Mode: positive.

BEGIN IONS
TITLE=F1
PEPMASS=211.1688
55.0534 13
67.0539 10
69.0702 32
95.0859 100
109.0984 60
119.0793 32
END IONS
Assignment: Ion C13H23O2+, likely [M+H]+ of C13H22O2; structure open. A better scan would help confirm this. Confidence 0.73. Observed at 1141 s.
Annotated peaks: m/z 95.0859 C7H11+; m/z 69.0702 C5H9+; m/z 67.0539 C5H7+; m/z 55.0534 C4H7+

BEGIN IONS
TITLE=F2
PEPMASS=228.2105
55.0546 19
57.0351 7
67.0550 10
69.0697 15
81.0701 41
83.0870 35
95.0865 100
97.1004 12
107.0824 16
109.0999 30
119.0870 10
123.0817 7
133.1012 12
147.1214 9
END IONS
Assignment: Small ions: 95.0865 C7H11+, 83.0870 C6H11+, 67.0550 C5H7+, 57.0351 C3H5O+. Observed at 1165 s.

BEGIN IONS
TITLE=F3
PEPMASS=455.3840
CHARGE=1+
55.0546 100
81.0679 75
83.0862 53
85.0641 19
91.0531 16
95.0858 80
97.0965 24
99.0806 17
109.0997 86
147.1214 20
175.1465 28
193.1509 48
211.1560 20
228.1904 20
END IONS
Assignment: Small ions: 83.0862 C6H11+, 55.0546 C4H7+. Observed at 1165 s.

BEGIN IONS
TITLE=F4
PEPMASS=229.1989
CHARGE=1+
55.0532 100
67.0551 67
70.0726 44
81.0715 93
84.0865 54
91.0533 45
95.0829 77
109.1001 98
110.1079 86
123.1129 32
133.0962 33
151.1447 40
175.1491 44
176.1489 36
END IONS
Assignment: Ion formula C13H26NO2+; adduct and structure open. The selected precursor is its M+1 isotope peak. Confidence 0.97. Observed at 1176 s.

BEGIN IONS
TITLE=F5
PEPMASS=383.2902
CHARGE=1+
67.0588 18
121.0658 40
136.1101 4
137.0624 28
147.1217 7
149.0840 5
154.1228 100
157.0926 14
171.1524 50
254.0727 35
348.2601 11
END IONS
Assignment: Best ion formula, uncertain: C21H39N2O4+. Some main peaks are unassigned, so the spectrum may be mixed. Observed at 1124 s.

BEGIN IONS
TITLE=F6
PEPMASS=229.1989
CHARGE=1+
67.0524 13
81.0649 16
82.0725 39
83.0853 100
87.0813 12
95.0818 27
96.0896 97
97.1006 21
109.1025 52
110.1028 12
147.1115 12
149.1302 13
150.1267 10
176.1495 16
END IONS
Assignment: Small ions: 109.1025 C8H13+, 97.1006 C7H13+, 83.0853 C6H11+. Observed at 1165 s.

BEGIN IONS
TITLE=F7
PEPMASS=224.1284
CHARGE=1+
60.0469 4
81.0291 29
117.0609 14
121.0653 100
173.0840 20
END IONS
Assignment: Best ion formula, uncertain: C12H18NO3+. Confidence 0.87. Observed at 1148 s.
Annotated peaks: m/z 121.0653 C8H9O+

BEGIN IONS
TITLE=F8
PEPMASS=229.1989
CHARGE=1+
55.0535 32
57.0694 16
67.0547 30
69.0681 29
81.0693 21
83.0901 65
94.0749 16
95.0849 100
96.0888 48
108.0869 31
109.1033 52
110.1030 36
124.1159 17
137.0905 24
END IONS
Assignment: Small ions: 69.0681 C5H9+, 57.0694 C4H9+, 55.0535 C4H7+. Observed at 1164 s.

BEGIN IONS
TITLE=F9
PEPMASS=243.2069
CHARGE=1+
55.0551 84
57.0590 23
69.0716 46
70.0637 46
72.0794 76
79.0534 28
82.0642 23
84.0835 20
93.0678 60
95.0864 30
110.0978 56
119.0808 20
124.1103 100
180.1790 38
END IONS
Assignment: Small ions: 110.0978 C7H12N+, 95.0864 C7H11+, 72.0794 C4H10N+, 70.0637 C4H8N+, 69.0716 C5H9+, 55.0551 C4H7+. Commonly read as 70.0637 (proline immonium), though other structures fit. Observed at 1149 s.

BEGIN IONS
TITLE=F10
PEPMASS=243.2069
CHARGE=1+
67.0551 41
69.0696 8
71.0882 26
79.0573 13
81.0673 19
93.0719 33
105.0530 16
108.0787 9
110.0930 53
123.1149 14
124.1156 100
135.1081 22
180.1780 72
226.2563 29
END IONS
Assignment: Small ions: 69.0696 C5H9+, 67.0551 C5H7+. Observed at 1174 s.

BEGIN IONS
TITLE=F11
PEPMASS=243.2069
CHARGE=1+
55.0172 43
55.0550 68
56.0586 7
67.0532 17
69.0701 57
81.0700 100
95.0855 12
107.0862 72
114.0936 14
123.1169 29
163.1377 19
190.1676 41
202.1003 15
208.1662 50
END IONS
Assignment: Candidate ion formulas, none certain: C13H27N2O2+ (score 0.58, explains 69%). Top candidate: [M+H]+ of C13H26N2O2. If C13H27N2O2+: fragment formulas: 123.1169 C9H15+, 107.0862 C8H11+, 95.0855 C7H11+, 81.0700 C6H9+, 69.0701 C5H9+, 67.0532 C5H7+, 55.0550 C4H7+, 55.0172 C3H3O+. Observed at 1147 s.

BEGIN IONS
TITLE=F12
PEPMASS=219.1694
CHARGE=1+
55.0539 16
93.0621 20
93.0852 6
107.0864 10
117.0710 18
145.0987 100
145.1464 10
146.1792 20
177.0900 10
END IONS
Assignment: Small ions: 145.1464 C6H17N4+, 55.0539 C4H7+. Candidate ion formulas, none certain: C10H23N2O3+ (score 0.10, explains 63%). Observed at 1116 s.

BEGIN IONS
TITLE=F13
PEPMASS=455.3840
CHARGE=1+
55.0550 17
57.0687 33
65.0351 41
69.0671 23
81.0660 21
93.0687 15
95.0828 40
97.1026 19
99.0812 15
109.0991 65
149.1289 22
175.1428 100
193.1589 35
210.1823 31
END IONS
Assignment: Small ions: 97.1026 C7H13+, 57.0687 C4H9+, 55.0550 C4H7+. Observed at 1176 s.

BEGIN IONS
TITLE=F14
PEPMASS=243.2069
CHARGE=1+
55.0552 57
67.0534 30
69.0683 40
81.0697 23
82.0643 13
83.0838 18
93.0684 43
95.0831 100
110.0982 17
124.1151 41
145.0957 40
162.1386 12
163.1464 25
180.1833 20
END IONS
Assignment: Small ions: 145.0957 C6H13N2O2+, 110.0982 C7H12N+, 83.0838 C6H11+, 69.0683 C5H9+, 55.0552 C4H7+. Observed at 1160 s.

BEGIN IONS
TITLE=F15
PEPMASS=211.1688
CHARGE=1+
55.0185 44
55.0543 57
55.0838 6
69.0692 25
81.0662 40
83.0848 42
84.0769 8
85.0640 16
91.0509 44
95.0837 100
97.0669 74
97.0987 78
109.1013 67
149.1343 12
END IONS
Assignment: Best ion formula, uncertain: C13H23O2+. Confidence 0.64. Observed at 1170 s.
Annotated peaks: m/z 149.1343 C11H17+; m/z 109.1013 C8H13+; m/z 95.0837 C7H11+; m/z 85.0640 C5H9O+; m/z 83.0848 C6H11+; m/z 69.0692 C5H9+; m/z 55.0543 C4H7+; m/z 55.0185 C3H3O+

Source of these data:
Organism or sample type: Streptomyces sp.
MS platform: 6530A Q-TOF LC/MS
Study design: Extracts of environmental Streptomyces and Nocardia actinobacterial isolates from Mexico were profiled by LC-MS/MS for natural products discovery. The design is a survey of isolates without treatment groups.
Strain: CC228A
Latitude and longitude as deposited: 26.59 N, 102.03 W
Data set: Mexican Actinobacterial Isolates
Accession: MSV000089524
